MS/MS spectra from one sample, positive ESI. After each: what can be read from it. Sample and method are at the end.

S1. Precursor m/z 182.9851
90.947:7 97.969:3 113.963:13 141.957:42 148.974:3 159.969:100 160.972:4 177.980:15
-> Reads as inorganic or metal-containing ion. (p = 0.80). Elutes at 14.9 min.

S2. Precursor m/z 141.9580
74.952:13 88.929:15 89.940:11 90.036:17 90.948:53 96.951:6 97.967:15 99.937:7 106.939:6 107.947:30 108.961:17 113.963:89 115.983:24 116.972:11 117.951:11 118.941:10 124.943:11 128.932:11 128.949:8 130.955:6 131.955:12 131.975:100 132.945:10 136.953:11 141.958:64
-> Reads as inorganic or metal-containing ion. (p = 0.80). Elutes at 14.9 min.

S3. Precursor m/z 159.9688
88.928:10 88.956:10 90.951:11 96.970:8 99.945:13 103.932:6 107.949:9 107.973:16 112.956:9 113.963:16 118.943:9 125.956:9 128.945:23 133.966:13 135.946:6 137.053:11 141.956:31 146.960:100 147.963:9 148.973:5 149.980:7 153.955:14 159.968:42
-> Reads as inorganic or metal-containing ion. A better scan would help confirm this. (p = 0.78). Elutes at 14.9 min.

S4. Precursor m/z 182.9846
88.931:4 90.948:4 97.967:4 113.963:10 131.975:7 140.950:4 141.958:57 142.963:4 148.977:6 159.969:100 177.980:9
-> Reads as inorganic or metal-containing ion. (p = 0.80). Elutes at 14.9 min.

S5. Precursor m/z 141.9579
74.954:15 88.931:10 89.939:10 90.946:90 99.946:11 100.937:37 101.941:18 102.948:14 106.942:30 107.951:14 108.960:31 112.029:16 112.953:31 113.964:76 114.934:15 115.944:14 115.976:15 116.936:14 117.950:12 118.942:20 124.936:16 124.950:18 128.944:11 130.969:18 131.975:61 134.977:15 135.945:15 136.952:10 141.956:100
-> Reads as inorganic or metal-containing ion. (p = 0.80). Elutes at 14.9 min.

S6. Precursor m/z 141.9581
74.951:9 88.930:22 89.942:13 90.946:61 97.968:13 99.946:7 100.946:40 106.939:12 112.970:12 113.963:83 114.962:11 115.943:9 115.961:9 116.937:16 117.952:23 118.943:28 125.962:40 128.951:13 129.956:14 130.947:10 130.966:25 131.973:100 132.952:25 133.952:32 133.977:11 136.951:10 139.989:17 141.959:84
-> Reads as inorganic or metal-containing ion. (p = 0.80). Elutes at 14.9 min.

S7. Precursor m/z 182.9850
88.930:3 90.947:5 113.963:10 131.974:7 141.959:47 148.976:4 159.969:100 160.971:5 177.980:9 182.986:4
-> Reads as inorganic or metal-containing ion. (p = 0.80). Elutes at 14.9 min.

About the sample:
Species: Citrus sinensis
MS platform: maXis 4G
Extract: ethanol (100%)
Material: leaf
Data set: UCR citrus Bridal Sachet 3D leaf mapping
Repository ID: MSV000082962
